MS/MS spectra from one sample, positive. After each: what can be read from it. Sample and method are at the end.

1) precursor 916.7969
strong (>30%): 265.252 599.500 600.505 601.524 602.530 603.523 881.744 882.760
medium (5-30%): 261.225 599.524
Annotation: Best ion formula, uncertain: C57H106NO7+. Class: Glycerolipids. (p = 0.86). Observed at 7.1 min. Energy setting: 20.
Assigned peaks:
- 882.760 C56H100NO6+ loss of CH6O
- 603.523 C35H71O7+
- 601.524 C39H69O4+
- 600.505 C38H66NO4+

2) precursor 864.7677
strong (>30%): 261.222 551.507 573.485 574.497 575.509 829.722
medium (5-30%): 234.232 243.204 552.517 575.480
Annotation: The ion is C53H102NO7+. Class: Glycerolipids. (p = 0.97). Observed at 7.1 min. Energy setting: 20.
Assigned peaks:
- 575.509 C37H67O4+
- 574.497 C37H66O4+•
- 551.507 C35H67O4+
- 261.222 C18H29O+

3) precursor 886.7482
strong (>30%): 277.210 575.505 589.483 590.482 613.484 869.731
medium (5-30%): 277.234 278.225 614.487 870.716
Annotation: The ion is C55H100NO7+. Class: Glycerolipids. This scan alone may not settle the call. (p = 0.97). Observed at 7.1 min. Energy setting: 20.
Assigned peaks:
- 869.731 C55H97O7+ loss of NH3
- 613.484 C39H65O5+
- 590.482 C36H64NO5+
- 575.505 C37H67O4+
- 278.225 C18H30O2+•

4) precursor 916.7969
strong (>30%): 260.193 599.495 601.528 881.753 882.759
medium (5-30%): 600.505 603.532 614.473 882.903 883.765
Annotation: The ion is C57H106NO7+. Class: Glycerolipids. This scan alone may not settle the call. (p = 0.91). Observed at 7.1 min. Energy setting: 20.
Assigned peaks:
- 600.505 C38H66NO4+

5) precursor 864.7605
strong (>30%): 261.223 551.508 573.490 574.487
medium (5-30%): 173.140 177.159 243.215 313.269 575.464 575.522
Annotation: Best ion formula, uncertain: C53H102NO7+. This scan alone may not settle the call. Observed at 7.1 min. Energy setting: 20.

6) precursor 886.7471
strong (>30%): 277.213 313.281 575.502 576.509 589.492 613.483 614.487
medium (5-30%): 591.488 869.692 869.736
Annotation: The ion is C55H100NO7+. This scan alone may not settle the call. Observed at 7.1 min. Energy setting: 20.

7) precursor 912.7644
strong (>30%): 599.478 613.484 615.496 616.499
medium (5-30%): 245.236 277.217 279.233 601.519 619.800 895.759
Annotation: Best ion formula, uncertain: C55H103NNaO7+. This ion alone may not settle the call. (p = 0.87). Observed at 7.1 min. Energy setting: 20.
Assigned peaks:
- 613.484 C37H66NaO5+
- 601.519 C37H70NaO4+
- 279.233 C18H31O2+

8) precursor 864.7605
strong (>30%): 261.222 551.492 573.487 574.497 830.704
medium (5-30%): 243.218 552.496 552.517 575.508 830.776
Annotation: Best ion formula, uncertain: C53H102NO7+. (p = 0.58). Observed at 7.1 min. Energy setting: 20.
Assigned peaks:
- 575.508 C37H67O4+
- 574.497 C37H66O4+•
- 261.222 C18H29O+

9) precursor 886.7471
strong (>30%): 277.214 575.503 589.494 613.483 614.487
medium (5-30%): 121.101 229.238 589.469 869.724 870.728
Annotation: Best ion formula, uncertain: C55H100NO7+. This scan alone may not settle the call. Observed at 7.1 min. Energy setting: 20.

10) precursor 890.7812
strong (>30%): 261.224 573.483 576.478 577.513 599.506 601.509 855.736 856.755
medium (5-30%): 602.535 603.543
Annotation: Best ion formula, uncertain: C55H104NO7+. (p = 0.77). Observed at 7.1 min. Energy setting: 20.
Assigned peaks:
- 856.755 C55H100O6+•
- 601.509 C35H69O7+
- 577.513 C36H67NO4+•
- 576.478 C36H64O5+•
- 261.224 C18H29O+

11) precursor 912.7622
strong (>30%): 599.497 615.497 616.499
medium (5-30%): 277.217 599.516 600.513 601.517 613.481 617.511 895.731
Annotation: The ion is C57H102NO7+. This scan alone may not settle the call. Observed at 7.1 min. Energy setting: 20.

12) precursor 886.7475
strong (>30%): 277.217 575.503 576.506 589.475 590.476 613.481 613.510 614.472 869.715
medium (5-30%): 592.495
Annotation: The ion is C55H100NO7+. This scan alone may not settle the call. Observed at 7.1 min. Energy setting: 20.

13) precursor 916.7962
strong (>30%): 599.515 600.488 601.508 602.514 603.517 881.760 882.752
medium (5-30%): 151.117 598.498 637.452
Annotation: Best ion formula, uncertain: C57H106NO7+. This scan alone may not settle the call. (p = 0.85). Observed at 7.1 min. Energy setting: 20.
Assigned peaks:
- 881.760 C57H101O6+ loss of H2O + NH3
- 601.508 C35H69O7+
- 600.488 C34H66NO7+
- 598.498 C39H66O4+•

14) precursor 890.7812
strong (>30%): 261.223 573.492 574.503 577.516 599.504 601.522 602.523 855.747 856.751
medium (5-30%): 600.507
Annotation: The ion is C55H104NO7+. This scan alone may not settle the call. Observed at 7.1 min. Energy setting: 20.

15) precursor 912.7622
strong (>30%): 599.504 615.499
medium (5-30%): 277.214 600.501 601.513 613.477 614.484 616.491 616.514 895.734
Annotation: The ion is C57H102NO7+. Class: Glycerolipids. This scan alone may not settle the call. (p = 0.95). Observed at 7.1 min. Energy setting: 20.
Assigned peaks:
- 616.514 C39H68O5+•
- 615.499 C39H67O5+
- 614.484 C38H64NO5+
- 613.477 C38H63NO5+•
- 601.513 C38H67NO4+•
- 600.501 C38H66NO4+
- 599.504 C39H67O4+

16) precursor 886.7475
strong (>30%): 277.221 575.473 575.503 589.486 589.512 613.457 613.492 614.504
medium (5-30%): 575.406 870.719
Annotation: The ion is C55H100NO7+. Class: Glycerolipids. This scan alone may not settle the call. (p = 0.96). Observed at 7.1 min. Energy setting: 20.
Assigned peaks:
- 870.719 C54H96NO7+ loss of CH4
- 614.504 C35H68NO7+
- 589.512 C37H67NO4+•
- 589.486 C37H65O5+
- 575.473 C36H63O5+

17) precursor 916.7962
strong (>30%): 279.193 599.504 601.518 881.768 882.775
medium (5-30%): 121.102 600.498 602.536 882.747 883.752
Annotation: Best ion formula, uncertain: C57H106NO7+. Class: Glycerolipids. (p = 0.80). Observed at 7.2 min. Energy setting: 20.
Assigned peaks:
- 882.775 C57H102O6+•
- 881.768 C57H101O6+ loss of H2O + NH3
- 602.536 C35H72NO6+
- 599.504 C39H67O4+
- 121.102 C9H13+

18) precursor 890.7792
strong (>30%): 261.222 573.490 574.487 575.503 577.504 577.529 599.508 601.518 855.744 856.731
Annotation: The ion is C55H104NO7+. This scan alone may not settle the call. Observed at 7.2 min. Energy setting: 20.

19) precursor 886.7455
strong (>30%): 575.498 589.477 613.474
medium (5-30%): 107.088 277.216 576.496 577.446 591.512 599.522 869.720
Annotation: Best ion formula, uncertain: C55H100NO7+. This scan alone may not settle the call. (p = 0.83). Observed at 7.2 min. Energy setting: 20.
Assigned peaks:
- 613.474 C38H63NO5+•
- 589.477 C36H63NO5+•
- 575.498 C36H65NO4+•

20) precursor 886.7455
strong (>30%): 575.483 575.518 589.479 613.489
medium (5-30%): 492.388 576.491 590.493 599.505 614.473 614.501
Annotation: The ion is C53H101NNaO7+. This ion alone may not settle the call. Observed at 7.2 min. Energy setting: 20.

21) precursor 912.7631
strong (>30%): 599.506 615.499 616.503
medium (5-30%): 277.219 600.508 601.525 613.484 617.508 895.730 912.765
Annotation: Best ion formula, uncertain: C55H103NNaO7+. This ion alone may not settle the call. (p = 0.76). Observed at 7.2 min. Energy setting: 20.
Assigned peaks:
- 912.765 C55H103NNaO7+ precursor
- 613.484 C37H66NaO5+
- 601.525 C39H69O4+
- 277.219 C18H29O2+

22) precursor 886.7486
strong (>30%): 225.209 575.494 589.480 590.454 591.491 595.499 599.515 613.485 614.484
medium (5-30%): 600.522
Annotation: Best ion formula, uncertain: C55H100NO7+. Class: Glycerolipids. This scan alone may not settle the call. (p = 0.87). Observed at 7.2 min. Energy setting: 20.
Assigned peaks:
- 614.484 C38H64NO5+
- 613.485 C39H65O5+
- 600.522 C35H70NO6+
- 595.499 C36H67O6+
- 591.491 C36H65NO5+•

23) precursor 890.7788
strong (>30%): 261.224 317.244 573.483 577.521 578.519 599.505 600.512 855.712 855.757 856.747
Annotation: The ion is C55H104NO7+. This scan alone may not settle the call. Observed at 7.2 min. Energy setting: 20.

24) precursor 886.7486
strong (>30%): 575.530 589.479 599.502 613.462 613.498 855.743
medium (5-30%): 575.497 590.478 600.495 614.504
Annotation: The ion is C55H100NO7+. This scan alone may not settle the call. Observed at 7.2 min. Energy setting: 20.

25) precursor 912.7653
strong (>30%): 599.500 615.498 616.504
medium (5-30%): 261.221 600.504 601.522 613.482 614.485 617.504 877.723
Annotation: The ion is C57H102NO7+. This scan alone may not settle the call. Observed at 7.2 min. Energy setting: 20.

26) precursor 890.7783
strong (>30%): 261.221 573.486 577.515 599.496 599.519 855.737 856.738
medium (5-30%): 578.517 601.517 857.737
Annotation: Best ion formula, uncertain: C55H104NO7+. This scan alone may not settle the call. Observed at 7.2 min. Energy setting: 20.

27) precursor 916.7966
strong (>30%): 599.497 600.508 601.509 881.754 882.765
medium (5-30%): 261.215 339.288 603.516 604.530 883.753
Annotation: The ion is C57H106NO7+. Class: Glycerolipids. This scan alone may not settle the call. (p = 0.98). Observed at 7.2 min. Energy setting: 20.
Assigned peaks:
- 882.765 C56H100NO6+ loss of CH6O
- 601.509 C35H69O7+
- 599.497 C38H65NO4+•

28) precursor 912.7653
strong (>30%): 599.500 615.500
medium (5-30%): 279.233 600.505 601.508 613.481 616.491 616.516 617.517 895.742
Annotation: The ion is C57H102NO7+. Class: Glycerolipids. This scan alone may not settle the call. (p = 0.95). Observed at 7.2 min. Energy setting: 20.
Assigned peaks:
- 895.742 C57H99O7+ loss of NH3
- 617.517 C39H69O5+
- 616.516 C35H70NO7+
- 615.500 C39H67O5+
- 601.508 C35H69O7+
- 600.505 C38H66NO4+
- 279.233 C18H31O2+

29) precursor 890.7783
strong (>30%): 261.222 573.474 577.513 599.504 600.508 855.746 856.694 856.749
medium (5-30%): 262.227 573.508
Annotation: The ion is C55H104NO7+. Class: Glycerolipids. This scan alone may not settle the call. (p = 0.96). Observed at 7.2 min. Energy setting: 20.
Assigned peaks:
- 856.749 C54H98NO6+ loss of CH6O
- 855.746 C55H99O6+ loss of H2O + NH3
- 577.513 C36H67NO4+•
- 573.474 C33H65O7+
- 261.222 C18H29O+

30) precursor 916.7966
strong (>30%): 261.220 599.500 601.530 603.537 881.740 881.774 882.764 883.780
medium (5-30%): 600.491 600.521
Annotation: Best ion formula, uncertain: C57H106NO7+. Observed at 7.2 min. Energy setting: 20.

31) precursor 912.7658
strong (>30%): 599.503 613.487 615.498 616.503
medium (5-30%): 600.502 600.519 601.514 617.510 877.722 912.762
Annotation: The ion is C57H102NO7+. Observed at 7.2 min. Energy setting: 20.

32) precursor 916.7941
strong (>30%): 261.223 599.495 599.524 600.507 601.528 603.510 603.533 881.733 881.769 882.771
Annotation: Best ion formula, uncertain: C57H106NO7+. (p = 0.74). Observed at 7.2 min. Energy setting: 20.
Assigned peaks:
- 882.771 C57H102O6+•
- 881.769 C57H101O6+ loss of H2O + NH3
- 261.223 C18H29O+

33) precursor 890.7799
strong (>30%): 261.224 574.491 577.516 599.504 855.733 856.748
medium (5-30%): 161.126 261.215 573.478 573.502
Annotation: Best ion formula, uncertain: C55H104NO7+. Observed at 7.2 min. Energy setting: 20.

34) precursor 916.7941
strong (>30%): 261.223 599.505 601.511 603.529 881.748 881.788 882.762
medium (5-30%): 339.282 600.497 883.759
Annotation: The ion is C57H106NO7+. Class: Glycerolipids. (p = 0.92). Observed at 7.2 min. Energy setting: 20.
Assigned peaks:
- 882.762 C56H100NO6+ loss of CH6O
- 881.788 C57H103NO5+•
- 603.529 C38H69NO4+•
- 599.505 C39H67O4+
- 261.223 C18H29O+

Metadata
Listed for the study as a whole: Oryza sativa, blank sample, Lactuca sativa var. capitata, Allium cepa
Acquired on: Waters Xevo G2 Q-Tof
Sample: organism: Oryza sativa; bio material: MAFF:JP248317; cultivar: Kinandang Patong; tissue: caryopsis; biomaterial provider: NARO Genebank
Project: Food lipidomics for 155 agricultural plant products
